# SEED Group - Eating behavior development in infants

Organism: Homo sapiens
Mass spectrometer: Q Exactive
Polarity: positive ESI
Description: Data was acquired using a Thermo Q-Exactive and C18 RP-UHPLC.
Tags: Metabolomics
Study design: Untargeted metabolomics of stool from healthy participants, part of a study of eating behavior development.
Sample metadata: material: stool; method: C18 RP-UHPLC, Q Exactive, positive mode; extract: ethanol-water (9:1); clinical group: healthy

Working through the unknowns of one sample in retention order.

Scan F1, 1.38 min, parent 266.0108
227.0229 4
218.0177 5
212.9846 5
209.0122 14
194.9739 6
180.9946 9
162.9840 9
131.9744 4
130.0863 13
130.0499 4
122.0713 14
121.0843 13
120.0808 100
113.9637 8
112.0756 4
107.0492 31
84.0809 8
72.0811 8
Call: By mass alone: 107.0492 C7H7O+.

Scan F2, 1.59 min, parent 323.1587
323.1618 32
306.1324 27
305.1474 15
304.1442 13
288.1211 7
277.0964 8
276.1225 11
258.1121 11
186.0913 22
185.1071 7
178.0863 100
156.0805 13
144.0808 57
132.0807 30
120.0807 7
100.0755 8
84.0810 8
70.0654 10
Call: Ion C16H23N2O5+, likely [M+H]+ of C16H22N2O5; structure open. Likely class: Carboxylic acids and derivatives. This scan alone may not settle the call.
Peak formulas, by exact mass: 323.1618: C16H23N2O5+ (precursor); 306.1324: C16H20NO5+ loss of NH3; 276.1225: C15H18NO4+ loss of CH5NO; 258.1121: C15H16NO3+ loss of CH7NO2; 186.0913: C12H12NO+; 185.1071: C12H13N2+; 178.0863: C10H12NO2+; 156.0805: C11H10N+; 144.0808: C10H10N+; 132.0807: C9H10N+; 120.0807: C8H10N+; 100.0755: C5H10NO+; 84.0810: C5H10N+; 70.0654: C4H8N+

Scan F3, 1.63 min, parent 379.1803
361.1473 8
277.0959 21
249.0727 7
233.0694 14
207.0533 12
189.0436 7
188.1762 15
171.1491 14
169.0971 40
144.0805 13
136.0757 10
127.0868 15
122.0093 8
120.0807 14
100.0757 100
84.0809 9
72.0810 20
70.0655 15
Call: By mass alone: 144.0805 C10H10N+, 136.0757 C8H10NO+, 127.0868 C6H11N2O+, 120.0807 C8H10N+, 100.0757 C5H10NO+, 84.0809 C5H10N+, 72.0810 C4H10N+, 70.0655 C4H8N+.

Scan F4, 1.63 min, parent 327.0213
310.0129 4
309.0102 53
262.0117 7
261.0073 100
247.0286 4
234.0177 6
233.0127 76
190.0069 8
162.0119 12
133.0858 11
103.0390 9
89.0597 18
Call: [M+H]+ of C11H10N4O4S2; best candidate, uncertain: Hirudonucleodisulfide b, CSc1c(C(O)CO)sc2nc3[nH]c(=O)[nH]c(=O)c3nc12. Likely class: Pteridines and derivatives.
Possible structures for C11H10N4O4S2 [M+H]+ (probability): Hirudonucleodisulfide b, CSc1c(C(O)CO)sc2nc3[nH]c(=O)[nH]c(=O)c3nc12 68%; none of these 32%
Peak formulas, by exact mass: 309.0102: C11H9N4O3S2+ loss of H2O; 247.0286: C10H7N4O2S+ loss of CH4O2S; 233.0127: C9H5N4O2S+ loss of C2H6O2S; 162.0119: C7H4N3S+; 103.0390: C4H7O3+

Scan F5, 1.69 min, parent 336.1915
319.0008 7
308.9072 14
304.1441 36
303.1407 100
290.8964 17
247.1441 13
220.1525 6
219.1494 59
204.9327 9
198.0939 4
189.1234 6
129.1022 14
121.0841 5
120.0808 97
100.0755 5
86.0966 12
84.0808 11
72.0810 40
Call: Ion formula C17H26N3O4+; adduct and structure open.
Peak formulas, by exact mass: 247.1441: C14H19N2O2+ loss of C3H7NO2; 219.1494: C13H19N2O+; 189.1234: C8H17N2O3+; 129.1022: C6H13N2O+; 120.0808: C8H10N+; 100.0755: C5H10NO+; 86.0966: C5H12N+; 84.0808: C5H10N+; 72.0810: C4H10N+

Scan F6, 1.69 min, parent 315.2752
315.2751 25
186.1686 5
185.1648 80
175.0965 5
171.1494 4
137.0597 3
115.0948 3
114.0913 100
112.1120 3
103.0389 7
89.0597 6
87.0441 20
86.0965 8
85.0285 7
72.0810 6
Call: Candidate ion formulas, none certain: C16H35N4O2+, score 0.80. The first would be C16H34N4O2 as [M+H]+. Assuming C16H35N4O2+: main product ions: 185.1648 C10H21N2O+, 114.0913 C6H12NO+, 87.0441 C4H7O2+, 86.0965 C5H12N+, 85.0285 C4H5O2+, 72.0810 C4H10N+.

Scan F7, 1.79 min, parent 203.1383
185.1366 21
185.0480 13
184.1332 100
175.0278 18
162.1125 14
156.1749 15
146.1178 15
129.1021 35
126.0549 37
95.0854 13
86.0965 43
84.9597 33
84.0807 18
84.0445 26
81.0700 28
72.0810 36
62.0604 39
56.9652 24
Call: Ion C9H19N2O3+, likely [M+H]+ of C9H18N2O3; structure open. This scan alone may not settle the call.
Peak formulas, by exact mass: 162.1125: C7H16NO3+ loss of C2H3N; 146.1178: C7H16NO2+ loss of C2H3NO; 129.1021: C6H13N2O+ loss of C3H6O2; 126.0549: C6H8NO2+ loss of C3H11NO; 95.0854: C7H11+; 86.0965: C5H12N+; 84.0807: C5H10N+; 84.0445: C4H6NO+; 81.0700: C6H9+; 72.0810: C4H10N+; 62.0604: C2H8NO+

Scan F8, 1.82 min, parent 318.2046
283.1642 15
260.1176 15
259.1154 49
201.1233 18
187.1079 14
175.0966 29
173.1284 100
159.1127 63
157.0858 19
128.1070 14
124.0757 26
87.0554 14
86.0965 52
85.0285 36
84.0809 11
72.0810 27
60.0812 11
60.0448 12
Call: By mass alone: 128.1070 C7H14NO+, 124.0757 C7H10NO+, 87.0554 C3H7N2O+, 86.0965 C5H12N+, 85.0285 C4H5O2+, 84.0809 C5H10N+, 72.0810 C4H10N+, 60.0812 C3H10N+, 60.0448 C2H6NO+. Possible markers: 86.0965 (leucine or isoleucine immonium), 85.0285 (the acylcarnitine marker).

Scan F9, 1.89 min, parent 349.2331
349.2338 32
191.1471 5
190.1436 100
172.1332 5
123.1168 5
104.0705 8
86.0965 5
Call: Ion C16H33N2O6+, likely [M+H]+ of C16H32N2O6; structure open. Likely class: Carboxylic acids and derivatives.
Peak formulas, by exact mass: 349.2338: C16H33N2O6+ (precursor); 190.1436: C9H20NO3+; 172.1332: C9H18NO2+; 123.1168: C9H15+; 104.0705: C4H10NO2+; 86.0965: C5H12N+

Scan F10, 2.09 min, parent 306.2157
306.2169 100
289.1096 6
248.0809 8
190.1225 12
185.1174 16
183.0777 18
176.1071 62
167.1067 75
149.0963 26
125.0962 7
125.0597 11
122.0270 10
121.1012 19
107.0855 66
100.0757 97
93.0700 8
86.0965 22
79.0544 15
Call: By mass alone: 125.0962 C8H13O+, 125.0597 C7H9O2+, 121.1012 C9H13+, 107.0855 C8H11+, 100.0757 C5H10NO+, 93.0700 C7H9+, 86.0965 C5H12N+, 79.0544 C6H7+. Possible markers: 86.0965 (leucine or isoleucine immonium). Candidate ion formulas, none certain: C17H28N3O2+, score 0.42.

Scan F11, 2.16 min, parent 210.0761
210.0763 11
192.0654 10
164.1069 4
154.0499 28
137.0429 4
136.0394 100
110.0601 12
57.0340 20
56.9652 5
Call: Tentative composition C10H12NO4+. This scan alone may not settle the call.
Peak formulas, by exact mass: 210.0763: C10H12NO4+ (precursor); 192.0654: C10H10NO3+ loss of H2O; 154.0499: C7H8NO3+ loss of C3H4O; 136.0394: C7H6NO2+ loss of C3H6O2; 110.0601: C6H8NO+; 57.0340: C3H5O+

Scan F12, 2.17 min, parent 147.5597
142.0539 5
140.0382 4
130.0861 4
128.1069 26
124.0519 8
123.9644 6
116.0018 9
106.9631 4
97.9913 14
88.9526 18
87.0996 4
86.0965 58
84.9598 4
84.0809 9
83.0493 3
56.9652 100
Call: Unknown.

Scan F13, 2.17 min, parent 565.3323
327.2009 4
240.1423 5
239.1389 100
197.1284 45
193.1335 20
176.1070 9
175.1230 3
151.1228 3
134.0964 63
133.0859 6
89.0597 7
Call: By mass alone: 134.0964 C9H12N+, 89.0597 C4H9O2+.

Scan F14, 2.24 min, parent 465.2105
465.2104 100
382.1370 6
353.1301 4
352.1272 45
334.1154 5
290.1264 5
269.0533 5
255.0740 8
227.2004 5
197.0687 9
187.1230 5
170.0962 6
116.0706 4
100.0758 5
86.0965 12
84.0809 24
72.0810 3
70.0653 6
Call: Tentative composition C23H30N4NaO5+.
Peak formulas, by exact mass: 465.2104: C23H30N4NaO5+ (precursor); 382.1370: C18H21N3NaO5+ loss of C5H9N; 352.1272: C17H19N3NaO4+; 334.1154: C17H17N3NaO3+; 290.1264: C16H17N3NaO+; 269.0533: C12H10N2NaO4+; 255.0740: C12H12N2NaO3+; 197.0687: C10H10N2NaO+; 187.1230: C12H15N2+; 170.0962: C12H12N+; 116.0706: C5H10NO2+; 100.0758: C5H10NO+; 86.0965: C5H12N+; 84.0809: C5H10N+; 72.0810: C4H10N+; 70.0653: C4H8N+

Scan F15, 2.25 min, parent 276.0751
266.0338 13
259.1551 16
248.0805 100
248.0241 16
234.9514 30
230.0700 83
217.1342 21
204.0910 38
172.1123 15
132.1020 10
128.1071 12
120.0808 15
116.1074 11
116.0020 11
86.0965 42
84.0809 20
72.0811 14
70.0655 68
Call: Mass differences fit CO to 248.0805, CH2O2 to 230.0700. By mass alone: 132.1020 C6H14NO2+, 128.1071 C7H14NO+, 120.0808 C8H10N+, 116.1074 C6H14NO+, 86.0965 C5H12N+, 84.0809 C5H10N+, 72.0811 C4H10N+, 70.0655 C4H8N+. Possible markers: 120.0808 (phenylalanine immonium), 86.0965 (leucine or isoleucine immonium), 84.0809 (lysine or pipecolate immonium). Candidate ion formulas, none certain: C7H20NO6P2+, score 0.12.

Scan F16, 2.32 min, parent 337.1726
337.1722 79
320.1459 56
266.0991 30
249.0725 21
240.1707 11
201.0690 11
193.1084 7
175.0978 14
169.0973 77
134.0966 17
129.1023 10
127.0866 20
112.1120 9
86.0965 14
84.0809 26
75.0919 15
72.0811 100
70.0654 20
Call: Tentative composition C13H29N4O2S2+.
Possible structures for C13H28N4O2S2 [M+H]+ (probability): CSSCC(NC(C)=O)C(=O)NCCCNCCCCN (in silico) 17%; none of these 83%
Peak formulas, by exact mass: 337.1722: C13H29N4O2S2+ (precursor); 320.1459: C13H26N3O2S2+ loss of NH3; 266.0991: C9H20N3O2S2+ loss of C4H9N; 249.0725: C9H17N2O2S2+ loss of C4H12N2; 240.1707: C12H22N3O2+ loss of CH7NS2; 201.0690: C8H13N2O2S+; 193.1084: C9H21S2+; 175.0978: C9H11N4+; 169.0973: C8H13N2O2+; 134.0966: C9H12N+; 129.1023: C6H13N2O+; 127.0866: C6H11N2O+; 112.1120: C7H14N+; 86.0965: C5H12N+; 84.0809: C5H10N+; 75.0919: C3H11N2+; 72.0811: C4H10N+; 70.0654: C4H8N+

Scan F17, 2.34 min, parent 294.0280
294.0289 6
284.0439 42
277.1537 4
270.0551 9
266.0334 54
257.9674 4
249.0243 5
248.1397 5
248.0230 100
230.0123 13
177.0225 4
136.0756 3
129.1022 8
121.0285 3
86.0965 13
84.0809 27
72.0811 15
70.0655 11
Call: Mass differences fit CO to 266.0334, CH2O2 to 248.0230, CH2O2 + H2O to 230.0123. By mass alone: 86.0965 C5H12N+, 84.0809 C5H10N+, 72.0811 C4H10N+, 70.0655 C4H8N+. Possible markers: 84.0809 (lysine or pipecolate immonium).

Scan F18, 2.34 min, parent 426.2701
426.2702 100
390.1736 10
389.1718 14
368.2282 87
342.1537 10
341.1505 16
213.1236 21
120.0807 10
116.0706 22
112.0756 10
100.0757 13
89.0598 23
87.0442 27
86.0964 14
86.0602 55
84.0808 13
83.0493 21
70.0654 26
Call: Tentative composition C19H40NO9+. The call may need more than this one scan.
Peak formulas, by exact mass: 426.2702: C19H40NO9+ (precursor); 368.2282: C16H34NO8+ loss of C3H6O; 89.0598: C4H9O2+; 87.0442: C4H7O2+; 83.0493: C5H7O+

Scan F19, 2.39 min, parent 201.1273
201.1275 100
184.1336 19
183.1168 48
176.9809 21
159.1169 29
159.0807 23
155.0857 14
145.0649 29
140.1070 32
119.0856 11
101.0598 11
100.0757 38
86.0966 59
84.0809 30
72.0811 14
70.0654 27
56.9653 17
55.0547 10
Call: Mass differences fit H2O to 183.1168, C2H2O to 159.1169, C3H6 to 159.0807, C4H8 to 145.0649. By mass alone: 159.1169 C12H15+, 155.0857 C12H11+, 119.0856 C9H11+, 55.0547 C4H7+.

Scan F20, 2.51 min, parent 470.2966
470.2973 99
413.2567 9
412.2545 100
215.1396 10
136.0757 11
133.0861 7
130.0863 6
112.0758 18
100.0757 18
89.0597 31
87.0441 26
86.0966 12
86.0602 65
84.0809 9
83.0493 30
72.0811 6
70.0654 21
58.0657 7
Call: By mass alone: 136.0757 C8H10NO+, 130.0863 C6H12NO2+, 112.0758 C6H10NO+, 100.0757 C5H10NO+, 89.0597 C4H9O2+, 87.0441 C4H7O2+, 86.0966 C5H12N+, 86.0602 C4H8NO+, 84.0809 C5H10N+, 83.0493 C5H7O+, 72.0811 C4H10N+, 70.0654 C4H8N+, 58.0657 C3H8N+. Possible markers: 89.0597 (polyethylene glycol unit), 70.0654 (proline immonium). Candidate ion formulas, none certain: C21H44NO10+, score 0.34.

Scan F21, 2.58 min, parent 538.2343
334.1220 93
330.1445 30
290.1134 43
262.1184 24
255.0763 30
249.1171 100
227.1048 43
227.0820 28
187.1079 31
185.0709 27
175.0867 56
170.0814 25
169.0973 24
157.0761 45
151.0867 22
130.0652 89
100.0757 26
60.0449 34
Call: By mass alone: 170.0814 C8H12NO3+, 169.0973 C8H13N2O2+, 157.0761 C10H9N2+, 151.0867 C8H11N2O+, 130.0652 C9H8N+, 100.0757 C5H10NO+, 60.0449 C2H6NO+. Possible markers: 130.0652 (indole methylene).

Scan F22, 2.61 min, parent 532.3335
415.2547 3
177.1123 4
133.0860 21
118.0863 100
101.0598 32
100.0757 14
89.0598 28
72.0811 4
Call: By mass alone: 118.0863 C5H12NO2+, 101.0598 C5H9O2+, 100.0757 C5H10NO+, 89.0598 C4H9O2+. Possible markers: 89.0598 (polyethylene glycol unit). Candidate ion formulas, none certain: C23H50NO12+, score 0.37.

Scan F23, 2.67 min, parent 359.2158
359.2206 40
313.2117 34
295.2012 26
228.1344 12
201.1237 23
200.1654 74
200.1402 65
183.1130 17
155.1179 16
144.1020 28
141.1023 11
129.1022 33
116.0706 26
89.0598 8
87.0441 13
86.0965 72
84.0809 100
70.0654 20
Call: Mass differences fit CH2O2 to 313.2117, CH2O2 + H2O to 295.2012. Candidate ion formulas, none certain: C17H31N2O6+, score 0.54. The first would be C17H30N2O6 as [M+H]+. Assuming C17H31N2O6+: peaks explained: 313.2117 C16H29N2O4+, 295.2012 C16H27N2O3+, 201.1237 C9H17N2O3+, 200.1654 C11H22NO2+, 183.1130 C9H15N2O2+, 155.1179 C8H15N2O+, 144.1020 C7H14NO2+, 141.1023 C7H13N2O+, 129.1022 C6H13N2O+, 116.0706 C5H10NO2+, 89.0598 C4H9O2+, 87.0441 C4H7O2+, 86.0965 C5H12N+, 84.0809 C5H10N+, 70.0654 C4H8N+.

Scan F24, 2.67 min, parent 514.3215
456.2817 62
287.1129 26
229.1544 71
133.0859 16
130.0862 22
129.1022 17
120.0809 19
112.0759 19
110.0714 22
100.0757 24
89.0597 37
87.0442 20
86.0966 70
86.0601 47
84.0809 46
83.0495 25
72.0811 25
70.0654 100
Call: By mass alone: 130.0862 C6H12NO2+, 129.1022 C6H13N2O+, 120.0809 C8H10N+, 112.0759 C6H10NO+, 100.0757 C5H10NO+, 89.0597 C4H9O2+, 87.0442 C4H7O2+, 86.0966 C5H12N+, 86.0601 C4H8NO+, 84.0809 C5H10N+, 83.0495 C5H7O+, 72.0811 C4H10N+, 70.0654 C4H8N+. Possible markers: 120.0809 (phenylalanine immonium), 89.0597 (polyethylene glycol unit), 86.0966 (leucine or isoleucine immonium).

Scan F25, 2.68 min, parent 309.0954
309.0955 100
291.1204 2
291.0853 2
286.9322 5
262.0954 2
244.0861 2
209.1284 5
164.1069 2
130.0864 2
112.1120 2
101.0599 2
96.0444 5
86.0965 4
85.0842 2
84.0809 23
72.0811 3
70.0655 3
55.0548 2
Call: Tentative composition C14H14N4NaO3+. Another ion of the same compound would help confirm this.
Peak formulas, by exact mass: 309.0955: C14H14N4NaO3+ (precursor); 291.0853: C14H12N4NaO2+ loss of H2O; 101.0599: C5H9O2+; 96.0444: C5H6NO+; 84.0809: C5H10N+; 72.0811: C4H10N+; 70.0655: C4H8N+; 55.0548: C4H7+
